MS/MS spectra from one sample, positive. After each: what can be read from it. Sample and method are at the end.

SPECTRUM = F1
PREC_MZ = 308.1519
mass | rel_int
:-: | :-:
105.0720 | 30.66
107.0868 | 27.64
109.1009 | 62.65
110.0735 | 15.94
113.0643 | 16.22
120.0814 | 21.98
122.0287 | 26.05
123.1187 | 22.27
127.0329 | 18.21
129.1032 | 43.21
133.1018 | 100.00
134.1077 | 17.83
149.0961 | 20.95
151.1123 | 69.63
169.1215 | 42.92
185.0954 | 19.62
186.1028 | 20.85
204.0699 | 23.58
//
C13H26NO5S+; most likely C13H25NO5S as [M+H]+. No structure assigned. Class: Carboxylic acids and derivatives. This scan alone may not settle the call. Elutes at 159 s.
Peak assignments: 204.0699 C8H14NO3S+ | 151.1123 C10H15O+ | 149.0961 C10H13O+ | 133.1018 C10H13+ | 120.0814 C8H10N+ | 109.1009 C8H13+ | 107.0868 C8H11+

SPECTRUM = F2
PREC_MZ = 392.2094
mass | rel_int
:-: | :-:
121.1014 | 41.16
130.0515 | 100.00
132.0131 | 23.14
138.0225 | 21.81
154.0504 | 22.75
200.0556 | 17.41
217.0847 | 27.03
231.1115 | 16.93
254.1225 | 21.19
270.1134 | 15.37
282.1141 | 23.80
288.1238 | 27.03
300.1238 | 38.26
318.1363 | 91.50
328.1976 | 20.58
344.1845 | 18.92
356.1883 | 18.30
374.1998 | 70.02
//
Best ion formula, uncertain: C18H34NO6S+. Elutes at 164 s.
Peak assignments: 374.1998 C18H32NO5S+ | 356.1883 C18H30NO4S+ | 318.1363 C14H24NO5S+ | 200.0556 C8H10NO5+ | 154.0504 C7H8NO3+ | 138.0225 C3H8NO3S+ | 121.1014 C9H13+

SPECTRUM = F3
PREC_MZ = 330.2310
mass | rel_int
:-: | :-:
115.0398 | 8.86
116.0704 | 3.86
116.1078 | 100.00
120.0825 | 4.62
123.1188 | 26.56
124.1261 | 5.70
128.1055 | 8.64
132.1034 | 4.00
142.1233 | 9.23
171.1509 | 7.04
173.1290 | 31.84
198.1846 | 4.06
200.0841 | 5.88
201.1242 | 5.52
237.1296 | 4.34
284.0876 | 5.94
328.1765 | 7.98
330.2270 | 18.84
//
Small ions: 171.1509 C9H19N2O+, 116.1078 C6H14NO+, 115.0398 C5H7O3+. Elutes at 167 s.

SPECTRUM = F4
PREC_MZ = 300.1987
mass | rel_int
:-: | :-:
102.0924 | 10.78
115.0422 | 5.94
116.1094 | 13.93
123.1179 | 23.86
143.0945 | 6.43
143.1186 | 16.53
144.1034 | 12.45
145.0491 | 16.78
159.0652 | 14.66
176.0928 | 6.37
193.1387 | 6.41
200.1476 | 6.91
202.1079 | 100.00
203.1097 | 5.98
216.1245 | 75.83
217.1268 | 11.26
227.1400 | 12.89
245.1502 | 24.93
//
Small ions: 144.1034 C7H14NO2+, 123.1179 C9H15+, 102.0924 C5H12NO+. Elutes at 169 s.

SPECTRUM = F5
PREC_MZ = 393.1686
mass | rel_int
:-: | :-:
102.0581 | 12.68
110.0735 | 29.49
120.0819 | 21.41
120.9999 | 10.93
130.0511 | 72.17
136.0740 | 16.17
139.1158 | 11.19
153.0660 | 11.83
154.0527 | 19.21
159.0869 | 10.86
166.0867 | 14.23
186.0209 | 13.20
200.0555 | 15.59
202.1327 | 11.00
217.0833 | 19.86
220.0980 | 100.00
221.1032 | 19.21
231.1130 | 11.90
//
C16H29N2O7S+; most likely C16H28N2O7S as [M+H]+. No structure assigned. This scan alone may not settle the call. Elutes at 169 s.
Peak assignments: 231.1130 C13H15N2O2+ | 217.0833 C8H13N2O5+ | 200.0555 C8H10NO5+ | 166.0867 C9H12NO2+ | 153.0660 C7H9N2O2+ | 130.0511 C5H8NO3+ | 120.0819 C8H10N+

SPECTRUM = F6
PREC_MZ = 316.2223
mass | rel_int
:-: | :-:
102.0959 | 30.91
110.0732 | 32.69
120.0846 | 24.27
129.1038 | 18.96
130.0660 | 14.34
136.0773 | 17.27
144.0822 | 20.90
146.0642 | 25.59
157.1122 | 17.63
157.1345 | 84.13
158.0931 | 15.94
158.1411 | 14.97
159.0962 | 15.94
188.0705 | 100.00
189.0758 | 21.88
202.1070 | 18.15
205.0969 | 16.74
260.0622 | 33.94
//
Small ions: 157.1345 C8H17N2O+. Elutes at 171 s.

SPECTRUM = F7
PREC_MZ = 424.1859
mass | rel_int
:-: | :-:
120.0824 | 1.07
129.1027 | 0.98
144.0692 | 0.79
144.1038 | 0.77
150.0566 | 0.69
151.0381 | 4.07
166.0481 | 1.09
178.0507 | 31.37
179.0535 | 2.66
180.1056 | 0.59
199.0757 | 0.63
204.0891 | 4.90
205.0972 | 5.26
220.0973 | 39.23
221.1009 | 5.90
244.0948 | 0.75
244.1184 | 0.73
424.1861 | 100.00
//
C23H26N3O5+; most likely C23H25N3O5 as [M+H]+. No structure assigned. Elutes at 174 s.
Peak assignments: 424.1861 precursor | 220.0973 C12H14NO3+ | 205.0972 C11H13N2O2+ | 204.0891 C11H12N2O2+• | 178.0507 C9H8NO3+ | 151.0381 C6H5N3O2+•

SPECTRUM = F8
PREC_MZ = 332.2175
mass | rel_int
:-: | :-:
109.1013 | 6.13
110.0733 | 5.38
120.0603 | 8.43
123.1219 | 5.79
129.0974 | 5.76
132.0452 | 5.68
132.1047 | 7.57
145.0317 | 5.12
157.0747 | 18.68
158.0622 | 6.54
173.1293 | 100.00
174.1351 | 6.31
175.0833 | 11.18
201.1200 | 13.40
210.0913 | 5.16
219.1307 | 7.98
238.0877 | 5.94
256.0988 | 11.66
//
C15H30N3O5+; most likely C15H29N3O5 as [M+H]+. No structure assigned. Elutes at 177 s.
Structure candidates for C15H29N3O5 [M+H]+, most likely first: Ser-Leu-Leu, CC(C)CC(NC(=O)C(CC(C)C)NC(=O)C(N)CO)C(=O)O 15% | Ser-Ile-Ile, CCC(C)C(NC(=O)C(NC(=O)C(N)CO)C(C)CC)C(=O)O 12% | Thr-Val-Leu, CC(C)CC(NC(=O)C(NC(=O)C(N)C(C)O)C(C)C)C(=O)O 8% | Ser-Ile-Leu, CCC(C)C(NC(=O)C(N)CO)C(=O)NC(CC(C)C)C(=O)O 7% | Ser-Leu-Ile, CCC(C)C(NC(=O)C(CC(C)C)NC(=O)C(N)CO)C(=O)O 5% | something else 53%
Peak assignments: 173.1293 C8H17N2O2+ | 132.0452 C8H6NO+ | 109.1013 C8H13+

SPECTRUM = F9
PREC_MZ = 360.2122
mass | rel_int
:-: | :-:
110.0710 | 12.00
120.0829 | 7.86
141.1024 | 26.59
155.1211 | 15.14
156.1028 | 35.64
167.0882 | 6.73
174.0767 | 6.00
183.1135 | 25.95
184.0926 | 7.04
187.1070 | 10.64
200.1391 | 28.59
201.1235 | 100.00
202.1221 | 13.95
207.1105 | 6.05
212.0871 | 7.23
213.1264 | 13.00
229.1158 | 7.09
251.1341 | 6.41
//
C16H30N3O6+; most likely C16H29N3O6 as [M+H]+. No structure assigned. Elutes at 177 s.
Peak assignments: 213.1264 C13H15N3+• | 212.0871 C5H14N3O6+ | 202.1221 C13H16NO+ | 201.1235 C9H17N2O3+ | 200.1391 C9H18N3O2+ | 184.0926 C4H14N3O5+ | 183.1135 C9H15N2O2+ | 174.0767 C7H12NO4+ | 156.1028 C8H14NO2+ | 141.1024 C7H13N2O+ | 110.0710 C5H8N3+

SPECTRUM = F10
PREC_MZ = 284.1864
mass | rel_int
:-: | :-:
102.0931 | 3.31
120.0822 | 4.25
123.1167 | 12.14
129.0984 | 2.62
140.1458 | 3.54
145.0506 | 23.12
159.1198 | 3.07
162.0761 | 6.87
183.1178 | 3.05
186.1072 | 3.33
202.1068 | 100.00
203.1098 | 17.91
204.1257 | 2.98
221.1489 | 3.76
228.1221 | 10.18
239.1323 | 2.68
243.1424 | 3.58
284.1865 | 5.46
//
Best ion formula, uncertain: C15H26NO4+. This scan alone may not settle the call. Elutes at 177 s.
Peak assignments: 284.1865 precursor | 202.1068 C9H16NO4+ | 162.0761 C6H12NO4+ | 145.0506 C6H9O4+ | 123.1167 C9H15+ | 120.0822 C8H10N+

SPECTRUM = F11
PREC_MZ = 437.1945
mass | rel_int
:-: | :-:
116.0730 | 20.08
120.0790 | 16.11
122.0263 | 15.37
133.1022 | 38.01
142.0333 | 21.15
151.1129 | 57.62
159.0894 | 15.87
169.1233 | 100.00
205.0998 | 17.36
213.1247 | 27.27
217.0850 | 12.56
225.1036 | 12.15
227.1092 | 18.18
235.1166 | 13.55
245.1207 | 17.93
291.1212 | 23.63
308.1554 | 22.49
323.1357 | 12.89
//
Best ion formula, uncertain: C18H33N2O8S+. This scan alone may not settle the call. Elutes at 177 s.
Peak assignments: 323.1357 C16H21NO6+• | 308.1554 C13H26NO5S+ | 291.1212 C11H19N2O7+ | 245.1207 C12H21O3S+ | 235.1166 C14H19OS+ | 225.1036 C14H13N2O+ | 213.1247 C10H17N2O3+ | 169.1233 C10H17O2+ | 151.1129 C10H15O+ | 142.0333 C6H8NOS+ | 133.1022 C10H13+

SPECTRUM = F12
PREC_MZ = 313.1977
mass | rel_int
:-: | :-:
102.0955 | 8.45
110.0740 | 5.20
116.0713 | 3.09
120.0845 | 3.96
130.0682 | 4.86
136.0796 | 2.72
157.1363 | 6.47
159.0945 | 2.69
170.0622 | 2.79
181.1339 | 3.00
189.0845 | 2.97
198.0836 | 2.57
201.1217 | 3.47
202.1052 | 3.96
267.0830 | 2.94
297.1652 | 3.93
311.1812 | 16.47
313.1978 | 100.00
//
Unknown. Elutes at 178 s.

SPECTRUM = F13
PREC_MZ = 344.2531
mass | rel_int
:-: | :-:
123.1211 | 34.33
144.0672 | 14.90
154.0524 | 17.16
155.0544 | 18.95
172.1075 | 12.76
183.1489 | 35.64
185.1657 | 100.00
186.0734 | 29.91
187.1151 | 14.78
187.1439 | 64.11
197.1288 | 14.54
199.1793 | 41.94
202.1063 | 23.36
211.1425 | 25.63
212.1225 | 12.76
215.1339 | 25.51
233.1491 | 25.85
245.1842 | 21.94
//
Best ion formula, uncertain: C17H34N3O4+. This scan alone may not settle the call. Elutes at 178 s.

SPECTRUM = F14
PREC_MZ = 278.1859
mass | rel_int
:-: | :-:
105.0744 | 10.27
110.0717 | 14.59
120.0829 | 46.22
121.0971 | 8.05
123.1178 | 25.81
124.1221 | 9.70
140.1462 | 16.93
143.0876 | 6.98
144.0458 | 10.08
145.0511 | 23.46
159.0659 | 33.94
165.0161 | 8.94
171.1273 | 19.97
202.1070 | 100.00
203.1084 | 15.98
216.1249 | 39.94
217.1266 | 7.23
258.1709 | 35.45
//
Small ions: 123.1178 C9H15+, 121.0971 C4H13N2O2+. Elutes at 180 s.

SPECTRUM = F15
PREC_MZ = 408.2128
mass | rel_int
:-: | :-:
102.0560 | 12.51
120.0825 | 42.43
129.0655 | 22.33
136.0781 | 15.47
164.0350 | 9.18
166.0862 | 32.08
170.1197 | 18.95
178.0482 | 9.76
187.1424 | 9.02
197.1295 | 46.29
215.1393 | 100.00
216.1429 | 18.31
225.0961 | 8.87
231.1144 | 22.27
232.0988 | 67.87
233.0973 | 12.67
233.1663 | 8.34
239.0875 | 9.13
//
Tentatively Glu-Ile-Phe, CCC(C)C(NC(=O)C(N)CCC(=O)O)C(=O)NC(Cc1ccccc1)C(=O)O or a related isomer (C20H29N3O6, [M+H]+). Elutes at 182 s.
Structure candidates for C20H29N3O6 [M+H]+, most likely first: Glu-Ile-Phe, CCC(C)C(NC(=O)C(N)CCC(=O)O)C(=O)NC(Cc1ccccc1)C(=O)O 23% | Glu-Leu-Phe, CC(C)CC(NC(=O)C(N)CCC(=O)O)C(=O)NC(Cc1ccccc1)C(=O)O 5% | something else 72%
Peak assignments: 233.1663 C14H21N2O+ | 233.0973 C17H13O+ | 232.0988 C13H14NO3+ | 231.1144 C13H15N2O2+ | 215.1393 C10H19N2O3+ | 197.1295 C10H17N2O2+ | 166.0862 C9H12NO2+ | 164.0350 C8H6NO3+ | 129.0655 C5H9N2O2+ | 102.0560 C4H8NO2+

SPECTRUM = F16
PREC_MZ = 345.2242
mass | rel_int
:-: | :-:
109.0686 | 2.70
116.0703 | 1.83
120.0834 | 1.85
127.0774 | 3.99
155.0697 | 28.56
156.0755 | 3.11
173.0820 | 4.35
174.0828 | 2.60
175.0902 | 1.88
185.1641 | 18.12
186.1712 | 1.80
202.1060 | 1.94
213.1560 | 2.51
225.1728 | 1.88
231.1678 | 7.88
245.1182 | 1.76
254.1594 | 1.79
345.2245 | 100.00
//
Small ions: 116.0703 C5H10NO2+. Elutes at 183 s.

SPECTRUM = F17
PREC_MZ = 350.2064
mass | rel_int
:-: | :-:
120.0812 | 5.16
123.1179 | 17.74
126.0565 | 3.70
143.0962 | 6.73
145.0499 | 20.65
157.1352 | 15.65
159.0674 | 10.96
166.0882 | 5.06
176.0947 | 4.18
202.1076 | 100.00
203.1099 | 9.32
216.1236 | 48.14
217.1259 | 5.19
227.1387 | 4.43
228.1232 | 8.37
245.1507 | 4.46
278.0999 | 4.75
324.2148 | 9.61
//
Small ions: 123.1179 C9H15+, 120.0812 C8H10N+. Formula candidates: C18H28N3O4+ (65% of fragment height). Elutes at 185 s.

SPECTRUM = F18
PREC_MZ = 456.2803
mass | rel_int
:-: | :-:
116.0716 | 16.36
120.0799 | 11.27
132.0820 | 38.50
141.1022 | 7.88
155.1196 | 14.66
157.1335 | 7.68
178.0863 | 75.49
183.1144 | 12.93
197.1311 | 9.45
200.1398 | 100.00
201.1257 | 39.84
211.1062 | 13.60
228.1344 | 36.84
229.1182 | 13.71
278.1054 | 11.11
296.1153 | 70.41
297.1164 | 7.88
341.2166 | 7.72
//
C21H38N5O6+; most likely C21H37N5O6 as [M+H]+. No structure assigned. Elutes at 187 s.
Peak assignments: 296.1153 C14H18NO6+ | 229.1182 C10H17N2O4+ | 228.1344 C10H18N3O3+ | 201.1257 C12H15N3+• | 200.1398 C9H18N3O2+ | 183.1144 C9H15N2O2+ | 178.0863 C10H12NO2+ | 157.1335 C8H17N2O+ | 141.1022 C7H13N2O+ | 132.0820 C9H10N+ | 116.0716 C5H10NO2+

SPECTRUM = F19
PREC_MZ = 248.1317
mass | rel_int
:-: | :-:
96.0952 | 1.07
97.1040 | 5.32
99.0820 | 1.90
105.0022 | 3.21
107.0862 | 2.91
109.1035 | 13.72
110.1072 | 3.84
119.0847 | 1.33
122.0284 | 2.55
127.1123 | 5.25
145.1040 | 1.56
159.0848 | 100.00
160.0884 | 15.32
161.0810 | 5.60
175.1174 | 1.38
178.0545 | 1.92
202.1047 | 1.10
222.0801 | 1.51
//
Best ion formula, uncertain: C11H22NO3S+. This scan alone may not settle the call. Elutes at 192 s.
Peak assignments: 159.0848 C8H15OS+ | 127.1123 C8H15O+

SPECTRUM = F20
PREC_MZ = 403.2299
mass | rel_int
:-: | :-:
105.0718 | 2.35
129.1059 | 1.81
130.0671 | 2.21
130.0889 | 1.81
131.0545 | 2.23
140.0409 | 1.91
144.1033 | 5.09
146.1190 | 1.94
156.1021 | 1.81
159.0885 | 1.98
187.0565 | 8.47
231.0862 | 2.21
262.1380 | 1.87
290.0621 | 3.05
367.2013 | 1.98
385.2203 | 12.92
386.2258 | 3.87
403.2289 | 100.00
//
Neutral losses: H2O to 385.2203. Small ions: 146.1190 C7H16NO2+, 144.1033 C7H14NO2+. Elutes at 192 s.

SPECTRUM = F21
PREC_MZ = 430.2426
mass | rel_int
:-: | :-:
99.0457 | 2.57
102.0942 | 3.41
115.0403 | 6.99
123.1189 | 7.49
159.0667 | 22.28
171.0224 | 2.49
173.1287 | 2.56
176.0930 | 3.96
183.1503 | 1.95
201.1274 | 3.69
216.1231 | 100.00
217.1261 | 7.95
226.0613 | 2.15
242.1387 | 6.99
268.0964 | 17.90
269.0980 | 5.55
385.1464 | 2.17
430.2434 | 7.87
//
Likely COC(=O)CCC(=O)OCCN1C(C)(C)CC(OC(=O)CCC(=O)OC)CC1(C)C (C21H35NO8, [M+H]+). Class: Carboxylic acids and derivatives. Elutes at 195 s.
Structure candidates for C21H35NO8 [M+H]+, most likely first: COC(=O)CCC(=O)OCCN1C(C)(C)CC(OC(=O)CCC(=O)OC)CC1(C)C 76% | something else 24%
Peak assignments: 430.2434 precursor | 268.0964 C13H16O6+• | 242.1387 C12H20NO4+ | 216.1231 C10H18NO4+ | 159.0667 C7H11O4+ | 115.0403 C5H7O3+

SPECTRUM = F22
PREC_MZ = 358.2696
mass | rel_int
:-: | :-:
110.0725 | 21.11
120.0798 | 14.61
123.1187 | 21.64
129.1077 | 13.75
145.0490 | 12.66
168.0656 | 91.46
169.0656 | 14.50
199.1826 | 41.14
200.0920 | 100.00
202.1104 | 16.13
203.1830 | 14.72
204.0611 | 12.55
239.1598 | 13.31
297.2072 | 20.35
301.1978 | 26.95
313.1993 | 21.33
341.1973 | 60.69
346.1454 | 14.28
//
Ion formula C18H36N3O4+; adduct and structure open. This scan alone may not settle the call. Elutes at 195 s.

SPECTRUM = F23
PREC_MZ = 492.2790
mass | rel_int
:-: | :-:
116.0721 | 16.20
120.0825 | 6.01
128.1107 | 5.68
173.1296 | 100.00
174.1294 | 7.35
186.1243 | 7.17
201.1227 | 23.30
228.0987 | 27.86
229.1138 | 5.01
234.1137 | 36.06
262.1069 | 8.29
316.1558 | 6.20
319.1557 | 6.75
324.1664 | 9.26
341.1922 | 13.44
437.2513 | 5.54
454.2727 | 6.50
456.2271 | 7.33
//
Small ions: 174.1294 C12H16N+, 116.0721 C5H10NO2+. Elutes at 198 s.

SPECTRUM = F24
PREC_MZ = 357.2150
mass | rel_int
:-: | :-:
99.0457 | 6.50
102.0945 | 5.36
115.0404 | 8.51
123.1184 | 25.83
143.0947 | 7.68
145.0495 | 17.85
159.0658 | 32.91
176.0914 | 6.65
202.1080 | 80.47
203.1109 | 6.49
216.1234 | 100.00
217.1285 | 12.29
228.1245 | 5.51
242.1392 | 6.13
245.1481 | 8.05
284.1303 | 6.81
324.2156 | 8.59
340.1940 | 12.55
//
Reads as magnesium adduct ion (MgC17H34N2O2Cl+). Elutes at 201 s.

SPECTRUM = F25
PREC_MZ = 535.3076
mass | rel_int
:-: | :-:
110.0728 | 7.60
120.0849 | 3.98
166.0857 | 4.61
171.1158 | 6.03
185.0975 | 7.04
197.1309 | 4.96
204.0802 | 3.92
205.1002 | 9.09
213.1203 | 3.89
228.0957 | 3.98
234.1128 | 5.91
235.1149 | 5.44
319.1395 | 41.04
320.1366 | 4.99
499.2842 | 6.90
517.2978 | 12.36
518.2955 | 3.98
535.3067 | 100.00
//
Neutral losses: H2O to 517.2978. Elutes at 209 s.

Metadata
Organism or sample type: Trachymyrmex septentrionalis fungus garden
Mass spectrometer: maXis
Extract: dichloromethane:methanol 2:1
Material: fungus garden
Method: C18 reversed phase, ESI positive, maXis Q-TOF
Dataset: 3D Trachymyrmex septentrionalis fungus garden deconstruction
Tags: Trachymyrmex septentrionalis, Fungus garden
